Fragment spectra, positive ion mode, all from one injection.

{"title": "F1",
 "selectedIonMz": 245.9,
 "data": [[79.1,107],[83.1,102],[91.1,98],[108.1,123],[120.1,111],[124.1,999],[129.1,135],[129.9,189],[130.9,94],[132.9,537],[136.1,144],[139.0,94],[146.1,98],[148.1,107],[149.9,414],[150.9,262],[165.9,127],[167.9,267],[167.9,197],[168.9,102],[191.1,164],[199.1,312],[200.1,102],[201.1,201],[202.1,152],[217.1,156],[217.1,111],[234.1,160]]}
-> Likely inorganic or metal-containing ion. This scan alone may not settle the call. RT 3.3 min.

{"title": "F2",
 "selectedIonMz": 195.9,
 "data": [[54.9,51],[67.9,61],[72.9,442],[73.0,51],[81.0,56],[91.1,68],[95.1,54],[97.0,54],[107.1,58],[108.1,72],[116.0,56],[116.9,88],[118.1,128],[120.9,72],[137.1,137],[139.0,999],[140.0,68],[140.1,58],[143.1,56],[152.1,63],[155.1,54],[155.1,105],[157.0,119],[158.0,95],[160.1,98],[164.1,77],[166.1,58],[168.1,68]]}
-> Likely inorganic or metal-containing ion. This scan alone may not settle the call. RT 3.5 min.

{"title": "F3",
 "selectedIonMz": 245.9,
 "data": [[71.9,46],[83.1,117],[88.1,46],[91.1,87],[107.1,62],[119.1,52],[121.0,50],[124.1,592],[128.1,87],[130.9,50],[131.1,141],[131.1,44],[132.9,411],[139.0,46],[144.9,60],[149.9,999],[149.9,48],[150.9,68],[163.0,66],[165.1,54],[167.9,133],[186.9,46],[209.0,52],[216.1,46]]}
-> Likely inorganic or metal-containing ion. RT 3.9 min.

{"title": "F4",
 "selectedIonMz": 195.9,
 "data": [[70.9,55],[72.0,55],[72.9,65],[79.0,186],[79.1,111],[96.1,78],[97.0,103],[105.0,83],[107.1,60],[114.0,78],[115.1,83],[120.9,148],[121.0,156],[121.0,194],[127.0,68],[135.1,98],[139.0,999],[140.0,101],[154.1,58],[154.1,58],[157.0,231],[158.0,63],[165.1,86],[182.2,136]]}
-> Likely inorganic or metal-containing ion. This scan alone may not settle the call. RT 4.2 min.

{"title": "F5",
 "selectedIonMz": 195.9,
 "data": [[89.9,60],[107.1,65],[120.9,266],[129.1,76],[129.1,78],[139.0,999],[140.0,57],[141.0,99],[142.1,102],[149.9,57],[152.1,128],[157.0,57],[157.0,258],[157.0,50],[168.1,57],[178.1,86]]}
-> Likely inorganic or metal-containing ion. RT 4.8 min.

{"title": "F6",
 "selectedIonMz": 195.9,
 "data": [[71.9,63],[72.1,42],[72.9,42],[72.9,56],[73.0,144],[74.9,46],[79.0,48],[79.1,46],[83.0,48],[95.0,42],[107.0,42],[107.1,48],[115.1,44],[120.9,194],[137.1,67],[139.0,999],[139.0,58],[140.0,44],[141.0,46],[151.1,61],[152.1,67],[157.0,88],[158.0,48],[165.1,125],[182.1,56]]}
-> Likely inorganic or metal-containing ion. RT 4.8 min.

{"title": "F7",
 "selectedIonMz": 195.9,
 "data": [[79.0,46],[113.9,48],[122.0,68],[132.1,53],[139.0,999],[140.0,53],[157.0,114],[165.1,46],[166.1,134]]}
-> Likely inorganic or metal-containing ion. RT 5.2 min.

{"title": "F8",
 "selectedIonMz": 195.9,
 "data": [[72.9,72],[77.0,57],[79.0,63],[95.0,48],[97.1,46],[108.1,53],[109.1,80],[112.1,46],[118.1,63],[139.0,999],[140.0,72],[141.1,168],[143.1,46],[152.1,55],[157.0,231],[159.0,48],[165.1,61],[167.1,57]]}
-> Likely inorganic or metal-containing ion. This scan alone may not settle the call. RT 5.9 min.

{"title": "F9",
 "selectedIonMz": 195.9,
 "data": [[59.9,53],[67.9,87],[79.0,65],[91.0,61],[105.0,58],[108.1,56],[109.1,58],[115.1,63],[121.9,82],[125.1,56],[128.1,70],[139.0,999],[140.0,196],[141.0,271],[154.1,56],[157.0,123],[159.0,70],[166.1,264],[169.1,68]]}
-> Likely inorganic or metal-containing ion. RT 6.0 min.

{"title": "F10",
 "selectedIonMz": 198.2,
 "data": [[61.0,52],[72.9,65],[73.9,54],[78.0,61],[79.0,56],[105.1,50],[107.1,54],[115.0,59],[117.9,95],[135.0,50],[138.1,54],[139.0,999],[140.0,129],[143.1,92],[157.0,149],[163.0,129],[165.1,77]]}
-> Likely inorganic or metal-containing ion. This scan alone may not settle the call. RT 7.0 min.
